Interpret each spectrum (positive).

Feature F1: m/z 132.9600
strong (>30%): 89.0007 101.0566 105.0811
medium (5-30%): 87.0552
Likely inorganic or metal-containing ion. A better scan would help confirm this. RT = 10.1 min

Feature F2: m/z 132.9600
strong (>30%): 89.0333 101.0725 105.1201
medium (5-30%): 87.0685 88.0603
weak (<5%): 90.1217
Likely inorganic or metal-containing ion. A better scan would help confirm this. RT = 10.1 min

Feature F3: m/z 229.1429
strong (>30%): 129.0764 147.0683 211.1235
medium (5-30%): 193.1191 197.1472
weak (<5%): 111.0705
The ion is C12H21O4+. A better scan would help confirm this. Much of the strong signal is not assigned to this ion. RT = 10.1 min

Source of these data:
Source: Homo sapiens
Instrument: LTQ Orbitrap Velos (Thermo Scientific)
Preparation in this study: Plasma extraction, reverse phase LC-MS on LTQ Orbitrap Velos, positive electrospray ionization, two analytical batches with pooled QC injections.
Material: maternal plasma
Dataset: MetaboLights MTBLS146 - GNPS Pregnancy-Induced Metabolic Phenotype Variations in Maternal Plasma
Tags: Homo sapiens
